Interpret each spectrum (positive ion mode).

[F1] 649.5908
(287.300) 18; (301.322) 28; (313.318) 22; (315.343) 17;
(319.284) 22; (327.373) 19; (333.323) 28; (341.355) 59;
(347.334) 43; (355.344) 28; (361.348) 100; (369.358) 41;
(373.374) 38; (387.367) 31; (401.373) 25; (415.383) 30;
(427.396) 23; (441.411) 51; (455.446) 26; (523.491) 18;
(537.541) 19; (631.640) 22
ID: Ion formula probably C45H77O2+. This scan alone may not settle the call. Eluted at 1717 s.

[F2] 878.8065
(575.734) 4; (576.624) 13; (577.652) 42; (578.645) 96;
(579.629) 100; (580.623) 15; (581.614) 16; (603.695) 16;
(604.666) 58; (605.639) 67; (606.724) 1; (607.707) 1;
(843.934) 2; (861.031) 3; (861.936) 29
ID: Ion formula probably C55H106NO6+. What was isolated is the M+2 isotope of that ion. Eluted at 1700 s.

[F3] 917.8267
(313.171) 4; (590.553) 5 C38H72NO3+; (591.572) 7 C39H75O3+; (592.670) 20;
(594.637) 7; (601.778) 4; (602.646) 10; (603.611) 37 C41H79O2+;
(604.624) 53; (616.921) 4; (617.614) 44; (618.589) 100;
(619.631) 11; (620.708) 15 C43H90N+; (622.530) 4; (629.694) 13 C45H89+;
(630.692) 48 C44H88N+; (632.590) 4; (635.687) 5; (883.278) 4;
(899.908) 18; (900.879) 67
ID: Ion formula probably C57H109N2O6+. This ion alone may not settle the call. Eluted at 1702 s.

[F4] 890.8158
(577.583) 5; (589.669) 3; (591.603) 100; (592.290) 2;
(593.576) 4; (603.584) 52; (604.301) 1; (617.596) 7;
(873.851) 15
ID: The ion is C56H108NO6+. This scan alone may not settle the call. Eluted at 1704 s.

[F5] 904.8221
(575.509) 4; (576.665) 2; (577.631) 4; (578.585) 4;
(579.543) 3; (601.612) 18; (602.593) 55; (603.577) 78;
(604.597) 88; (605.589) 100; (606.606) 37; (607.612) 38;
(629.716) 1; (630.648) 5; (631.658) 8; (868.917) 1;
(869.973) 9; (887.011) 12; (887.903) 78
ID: Ion formula probably C57H108NO6+. What was isolated is the M+2 isotope of that ion. Eluted at 1702 s.

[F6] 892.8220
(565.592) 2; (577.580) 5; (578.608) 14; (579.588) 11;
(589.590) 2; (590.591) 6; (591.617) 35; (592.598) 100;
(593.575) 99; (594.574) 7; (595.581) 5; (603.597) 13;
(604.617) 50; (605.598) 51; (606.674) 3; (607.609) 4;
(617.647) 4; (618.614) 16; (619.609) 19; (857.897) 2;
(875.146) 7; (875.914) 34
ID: Ion formula probably C56H108NO6+. What was isolated is the M+2 isotope of that ion. Eluted at 1707 s.

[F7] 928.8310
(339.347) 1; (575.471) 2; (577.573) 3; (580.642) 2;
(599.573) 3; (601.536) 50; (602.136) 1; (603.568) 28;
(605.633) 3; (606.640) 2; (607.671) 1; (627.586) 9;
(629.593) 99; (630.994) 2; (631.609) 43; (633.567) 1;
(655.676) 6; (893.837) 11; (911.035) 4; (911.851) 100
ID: Ion formula probably C59H110NO6+. Eluted at 1699 s.

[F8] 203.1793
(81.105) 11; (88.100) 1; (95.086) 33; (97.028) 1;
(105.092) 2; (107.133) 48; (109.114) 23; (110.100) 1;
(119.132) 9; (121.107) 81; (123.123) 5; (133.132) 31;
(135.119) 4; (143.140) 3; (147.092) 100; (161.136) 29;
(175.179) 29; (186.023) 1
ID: The ion is C15H23+. This scan alone may not settle the call. Much of the strong signal is not assigned to this ion. Eluted at 1721 s.

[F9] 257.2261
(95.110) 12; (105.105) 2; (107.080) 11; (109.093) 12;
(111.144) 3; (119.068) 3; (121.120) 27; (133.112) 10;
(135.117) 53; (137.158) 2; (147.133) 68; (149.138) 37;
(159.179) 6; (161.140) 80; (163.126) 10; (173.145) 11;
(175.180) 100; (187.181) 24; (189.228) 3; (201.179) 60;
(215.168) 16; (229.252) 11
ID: The ion is C19H29+. This scan alone may not settle the call. Much of the strong signal is not assigned to this ion. Eluted at 1716 s.

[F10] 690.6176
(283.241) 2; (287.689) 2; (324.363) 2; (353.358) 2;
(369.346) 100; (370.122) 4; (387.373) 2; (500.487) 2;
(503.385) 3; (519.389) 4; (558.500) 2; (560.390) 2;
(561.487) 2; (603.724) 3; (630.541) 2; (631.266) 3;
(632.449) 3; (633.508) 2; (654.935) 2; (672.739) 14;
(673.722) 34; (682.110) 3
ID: Ion formula probably C47H80NO2+. Much of the strong signal is not assigned to this ion. Eluted at 1704 s.

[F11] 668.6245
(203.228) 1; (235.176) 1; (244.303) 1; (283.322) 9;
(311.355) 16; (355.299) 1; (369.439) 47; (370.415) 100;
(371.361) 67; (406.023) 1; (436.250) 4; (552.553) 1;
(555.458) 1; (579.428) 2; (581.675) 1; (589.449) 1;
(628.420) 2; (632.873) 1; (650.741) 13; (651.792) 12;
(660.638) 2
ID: Ion formula probably C45H80NO2+. What was isolated is the M+2 isotope of that ion. Eluted at 1713 s.

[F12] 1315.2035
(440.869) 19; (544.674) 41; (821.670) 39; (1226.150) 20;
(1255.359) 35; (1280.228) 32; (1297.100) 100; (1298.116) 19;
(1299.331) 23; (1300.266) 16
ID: Ion formula probably C90H156NO4+. This ion alone may not settle the call. Eluted at 1715 s.

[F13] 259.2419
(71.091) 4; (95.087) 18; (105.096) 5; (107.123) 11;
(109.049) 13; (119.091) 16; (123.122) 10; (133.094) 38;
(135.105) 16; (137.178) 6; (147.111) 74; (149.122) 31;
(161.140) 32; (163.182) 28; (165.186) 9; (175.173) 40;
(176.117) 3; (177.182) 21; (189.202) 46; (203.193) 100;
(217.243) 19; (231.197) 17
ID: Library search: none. No confident formula. Eluted at 1718 s.

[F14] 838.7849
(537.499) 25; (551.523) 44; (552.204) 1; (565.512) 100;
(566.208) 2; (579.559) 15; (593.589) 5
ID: The ion is C52H104NO6+. Much of the strong signal is not assigned to this ion. Eluted at 1707 s.

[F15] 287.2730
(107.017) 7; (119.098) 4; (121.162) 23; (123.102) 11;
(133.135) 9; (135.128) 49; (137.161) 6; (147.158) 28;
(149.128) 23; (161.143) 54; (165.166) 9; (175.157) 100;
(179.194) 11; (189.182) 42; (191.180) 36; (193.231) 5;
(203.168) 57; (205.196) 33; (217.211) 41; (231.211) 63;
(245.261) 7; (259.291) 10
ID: The ion is C21H35+. This scan alone may not settle the call. Much of the strong signal is not assigned to this ion. Eluted at 1717 s.

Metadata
MS platform: LTQ Velos ETD
Method: LC-MS/MS lipidomics positive mode
Run type: pooled QC
Study: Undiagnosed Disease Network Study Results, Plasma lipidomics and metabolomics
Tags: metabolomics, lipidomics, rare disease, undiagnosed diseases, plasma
